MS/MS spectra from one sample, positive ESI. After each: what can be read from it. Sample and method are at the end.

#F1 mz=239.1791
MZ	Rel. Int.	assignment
51.022	477	C4H3+
52.019	194
58.065	437
63.021	280
66.046	183
67.054	172	C5H7+
74.015	299
77.038	771	C6H5+
89.037	177
91.054	448	C7H7+
109.062	170
115.055	708	C9H7+
127.053	623
128.061	792
129.067	680
141.069	999	C11H9+ (loss of C7H14)
152.061	393
153.069	918	C12H9+ (loss of C6H14)
155.084	298
165.069	793
167.085	394	C13H11+ (loss of C5H12)
179.082	250
Assignment: Ion formula probably C18H23+. This scan alone may not settle the call. tR 5.6 min.

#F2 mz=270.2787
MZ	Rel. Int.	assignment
53.038	58	C4H5+
57.057	715
58.066	928	C3H8N+
70.064	208
71.073	192
71.084	155
72.081	305	C4H10N+
77.037	107
84.081	999	C5H10N+
85.084	171
93.068	299
100.076	314	C5H10NO+
101.037	105
106.082	57
109.099	312
118.053	310
119.058	74
158.067	137
161.104	48
163.122	201
187.117	149
212.155	179
Assignment: Ion formula probably C17H36NO+. tR 5.6 min.
Ranked candidates for C17H36NO [M]+: dodecyl-[(E)-3-hydroxyprop-1-enyl]-dimethylazanium, CCCCCCCCCCCC[N+](C)(C)C=CCO (13%); something else (87%)

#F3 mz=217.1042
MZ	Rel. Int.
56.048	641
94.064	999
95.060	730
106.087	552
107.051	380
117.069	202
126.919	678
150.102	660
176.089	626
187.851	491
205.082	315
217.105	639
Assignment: By mass alone: 150.102 C8H12N3+, 95.060 C5H7N2+. No formula scored well. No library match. tR 5.6 min.

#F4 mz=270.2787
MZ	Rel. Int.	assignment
55.054	141	C4H7+
56.047	155
57.057	83
57.070	329	C4H9+
58.065	999	C3H8N+
84.081	316	C5H10N+
88.074	138
107.058	100
107.105	27
117.057	73
147.939	212
157.102	37
170.082	65
189.109	36
193.071	114
197.132	143
212.109	20
213.086	31
Assignment: Ion formula C17H36NO+; adduct and structure open. This scan alone may not settle the call. tR 5.6 min.
Ranked candidates for C17H35NO [M+H]+: 3-tetradecyl-1,3-oxazolidine, CCCCCCCCCCCCCCN1CCOC1 (13%); something else (87%)

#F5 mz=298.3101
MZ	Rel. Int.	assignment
55.055	202	C4H7+
57.069	213
58.066	999	C3H8N+
59.068	211
59.990	97
67.054	89	C5H7+
84.083	115
85.082	136
96.922	40
169.065	89
202.078	91
Assignment: Ion formula C19H40NO+; adduct and structure open. This scan alone may not settle the call. tR 5.6 min.

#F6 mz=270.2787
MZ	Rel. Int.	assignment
55.019	32
57.058	357
57.067	236
58.065	999	C3H8N+
59.990	218
71.071	84
79.054	59	C6H7+
91.053	109
120.055	67
129.069	30
141.069	92
145.051	83
160.104	38
197.133	48
Assignment: Ion formula C17H36NO+; adduct and structure open. This scan alone may not settle the call. tR 5.6 min.

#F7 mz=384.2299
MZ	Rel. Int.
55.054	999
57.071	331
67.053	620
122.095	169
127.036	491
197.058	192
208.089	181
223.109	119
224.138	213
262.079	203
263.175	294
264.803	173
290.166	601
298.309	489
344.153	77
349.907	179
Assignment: By mass alone: 67.053 C5H7+, 57.071 C4H9+, 55.054 C4H7+. No formula scored well. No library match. tR 5.6 min.

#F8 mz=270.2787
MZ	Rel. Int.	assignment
55.055	39	C4H7+
56.049	53	C3H6N+
57.034	20	C3H5O+
57.071	79
58.065	268	C3H8N+
71.084	78
72.092	18
84.081	103	C5H10N+
95.087	17
103.953	20
109.103	27
116.053	26
118.060	33
150.105	27
164.870	24
210.084	15
212.237	49	C14H30N+ (loss of C3H6O)
213.164	43
224.908	11
241.829	31
254.722	13
270.278	999	precursor
Assignment: Likely formula C17H35NO ([M+H]+, ion C17H36NO+). tR 5.6 min.

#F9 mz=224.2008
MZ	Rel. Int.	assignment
51.022	203	C4H3+
53.039	276	C4H5+
55.054	60	C4H7+
56.050	44	C3H6N+
57.070	85	C4H9+
65.039	179	C5H5+
66.032	49
67.053	75	C5H7+
77.037	147
78.042	124
79.054	95	C6H7+
80.050	999	C5H6N+
81.053	55
91.053	115
93.058	38
94.063	83
95.060	51
103.055	26
115.052	95
116.929	47
128.061	86
180.090	37
Assignment: Likely formula C14H25NO ([M+H]+, ion C14H26NO+). tR 5.6 min.

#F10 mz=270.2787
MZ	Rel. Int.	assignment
55.055	33
57.070	999	C4H9+
58.065	452	C3H8N+
59.069	105
59.990	145
72.044	49	C3H6NO+
84.080	187	C5H10N+
85.078	151
86.081	130
92.056	126
95.913	44
102.091	13
122.096	94
160.112	28
165.069	32
188.090	115
213.076	18
225.132	35
229.117	55
229.144	38
Assignment: Likely formula C17H35NO ([M+H]+, ion C17H36NO+). tR 5.6 min.
Ranked candidates for C17H35NO [M+H]+: 3-tetradecyl-1,3-oxazolidine, CCCCCCCCCCCCCCN1CCOC1 (14%); something else (86%)

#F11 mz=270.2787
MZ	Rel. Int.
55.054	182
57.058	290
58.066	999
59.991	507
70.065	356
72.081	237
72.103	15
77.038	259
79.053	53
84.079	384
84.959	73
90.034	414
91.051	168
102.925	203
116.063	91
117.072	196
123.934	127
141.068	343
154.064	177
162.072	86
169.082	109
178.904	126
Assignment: Ion formula C17H36NO+; adduct and structure open. This scan alone may not settle the call. tR 5.6 min.

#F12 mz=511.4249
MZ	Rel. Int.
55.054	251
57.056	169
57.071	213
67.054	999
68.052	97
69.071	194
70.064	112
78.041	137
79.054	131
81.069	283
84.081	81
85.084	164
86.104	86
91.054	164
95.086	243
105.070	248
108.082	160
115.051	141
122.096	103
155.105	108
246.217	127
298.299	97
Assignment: By mass alone: 122.096 C8H12N+, 105.070 C8H9+, 95.086 C7H11+, 91.054 C7H7+, 84.081 C5H10N+, 81.069 C6H9+, 79.054 C6H7+, 67.054 C5H7+, 57.071 C4H9+, 55.054 C4H7+. Commonly read as 91.054 (benzyl or tropylium), though other structures fit. Ranked ion formulas (unconfirmed): C33H55N2O2+ 0.40. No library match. tR 5.6 min.

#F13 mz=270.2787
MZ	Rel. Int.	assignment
57.069	77	C4H9+
58.065	424	C3H8N+
71.085	89	C5H11+
84.081	177	C5H10N+
85.103	26
90.975	32
102.091	67	C5H12NO+
108.007	33
147.113	34
152.146	76
156.045	34
163.110	80
198.097	72
203.133	23
212.236	88
214.105	66
229.114	69
230.113	42
230.144	80
239.091	17
254.246	76
270.279	999	precursor
Assignment: Likely formula C17H35NO ([M+H]+, ion C17H36NO+). tR 5.6 min.

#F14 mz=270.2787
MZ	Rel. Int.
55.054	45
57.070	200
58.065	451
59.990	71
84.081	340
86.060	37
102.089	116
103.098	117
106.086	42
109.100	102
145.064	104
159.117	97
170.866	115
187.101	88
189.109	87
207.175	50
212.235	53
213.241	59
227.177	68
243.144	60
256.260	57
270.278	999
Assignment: Likely formula C17H35NO ([M+H]+, ion C17H36NO+). tR 5.6 min.

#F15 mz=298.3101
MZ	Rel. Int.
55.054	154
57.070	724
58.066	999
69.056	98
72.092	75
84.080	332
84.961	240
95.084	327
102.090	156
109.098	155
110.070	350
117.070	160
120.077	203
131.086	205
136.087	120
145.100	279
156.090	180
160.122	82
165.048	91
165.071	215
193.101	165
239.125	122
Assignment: Likely formula C19H39NO ([M+H]+, ion C19H40NO+). tR 5.6 min.

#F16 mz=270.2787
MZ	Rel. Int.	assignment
56.050	321	C3H6N+
57.053	222
57.069	58
58.065	999	C3H8N+
67.054	236	C5H7+
68.050	112	C4H6N+
84.959	197
115.053	79
117.057	151
121.074	110
141.073	30
186.102	143
198.071	51
202.098	33
Assignment: Ion formula C17H36NO+; adduct and structure open. This scan alone may not settle the call. tR 5.6 min.

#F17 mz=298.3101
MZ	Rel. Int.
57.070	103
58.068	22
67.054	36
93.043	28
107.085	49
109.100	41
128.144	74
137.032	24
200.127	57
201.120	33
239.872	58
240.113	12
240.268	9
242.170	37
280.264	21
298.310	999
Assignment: Likely formula C19H39NO ([M+H]+, ion C19H40NO+). tR 5.6 min.

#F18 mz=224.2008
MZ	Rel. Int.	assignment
55.055	96	C4H7+
56.048	51
57.070	217	C4H9+
67.053	135	C5H7+
69.057	133
69.069	122	C5H9+
72.044	44	C3H6NO+
75.063	41
79.055	93	C6H7+
80.049	999	C5H6N+
81.056	95
81.069	71	C6H9+
84.043	110
91.053	43
93.070	51	C7H9+
94.065	63	C6H8N+
95.084	132
98.060	178	C5H8NO+
100.111	42
108.079	165
206.189	48
224.200	55	precursor
Assignment: Likely formula C14H25NO ([M+H]+, ion C14H26NO+). tR 5.6 min.

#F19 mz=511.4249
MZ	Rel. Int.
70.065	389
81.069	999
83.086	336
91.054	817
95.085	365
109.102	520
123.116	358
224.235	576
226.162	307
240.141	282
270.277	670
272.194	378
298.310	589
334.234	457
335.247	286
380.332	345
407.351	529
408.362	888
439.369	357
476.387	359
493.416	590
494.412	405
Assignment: Losses from the precursor: H2O to 493.416, H2O + NH3 to 476.387. Ranked ion formulas (unconfirmed): C33H55N2O2+ 0.85. The first would be C33H54N2O2 as [M+H]+. If C33H55N2O2+: peaks explained: 493.416 C33H53N2O+, 476.387 C33H50NO+, 439.369 C29H47N2O+, 408.362 C29H46N+, 380.332 C27H42N+, 298.310 C19H40NO+, 123.116 C9H15+, 109.102 C8H13+, 95.085 C7H11+, 91.054 C7H7+, 83.086 C6H11+, 81.069 C6H9+, 70.065 C4H8N+. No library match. tR 5.6 min.

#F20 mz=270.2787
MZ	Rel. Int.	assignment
57.056	493
57.070	229	C4H9+
58.065	999	C3H8N+
69.044	228
69.071	56	C5H9+
71.084	338
78.047	181
81.069	239	C6H9+
96.994	111
116.049	206
141.069	235
158.083	50
160.073	253
181.081	90
197.060	44
Assignment: Likely formula C17H36NO ([M]+, ion C17H36NO+). This scan alone may not settle the call. tR 5.6 min.
Ranked candidates for C17H36NO [M]+: dodecyl-[(E)-3-hydroxyprop-1-enyl]-dimethylazanium, CCCCCCCCCCCC[N+](C)(C)C=CCO (24%); dodecyl-dimethyl-(oxiran-2-ylmethyl)azanium, CCCCCCCCCCCC[N+](C)(C)CC1CO1 (9%); dodecyl-dimethyl-(2-oxopropyl)azanium, CCCCCCCCCCCC[N+](C)(C)CC(C)=O (3%); something else (64%)

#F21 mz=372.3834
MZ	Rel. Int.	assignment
56.049	132	C3H6N+
57.070	501	C4H9+
71.084	102
74.060	999	C3H8NO+
75.062	33
85.100	85	C6H13+
89.014	87
95.086	22
96.043	102
103.038	39
107.007	65
129.066	117
185.132	30
186.043	25
262.856	45
279.010	15
296.058	43
328.193	58
Assignment: Ion formula C23H50NO2+; adduct and structure open. This scan alone may not settle the call. tR 5.6 min.
Ranked candidates: Tricosanoate, CCCCCCCCCCCCCCCCCCCCCCC(=O)O as [M+NH4]+ (30%); 1,1-didecoxy-N,N-dimethylmethanamine, CCCCCCCCCCOC(OCCCCCCCCCC)N(C)C as [M+H]+ (3%); something else (67%)

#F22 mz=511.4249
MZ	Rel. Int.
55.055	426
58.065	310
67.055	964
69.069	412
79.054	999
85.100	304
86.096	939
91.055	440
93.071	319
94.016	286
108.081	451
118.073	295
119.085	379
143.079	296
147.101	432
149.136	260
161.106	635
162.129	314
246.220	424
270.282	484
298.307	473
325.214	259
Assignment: By mass alone: 119.085 C9H11+, 108.081 C7H10N+, 91.055 C7H7+, 86.096 C5H12N+, 85.100 C6H13+, 79.054 C6H7+, 69.069 C5H9+, 67.055 C5H7+, 58.065 C3H8N+, 55.055 C4H7+. Commonly read as 91.055 (benzyl or tropylium), 86.096 (leucine or isoleucine immonium), though other structures fit. No formula scored well. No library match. tR 5.6 min.

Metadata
Organism: Tunicata
Acquired on: 6545 Q-TOF LC/MS
Preparation in this study: Tunicate extracts, some SPE fractions, analysed on an Agilent 6545 Q-TOF LC/MS.
Run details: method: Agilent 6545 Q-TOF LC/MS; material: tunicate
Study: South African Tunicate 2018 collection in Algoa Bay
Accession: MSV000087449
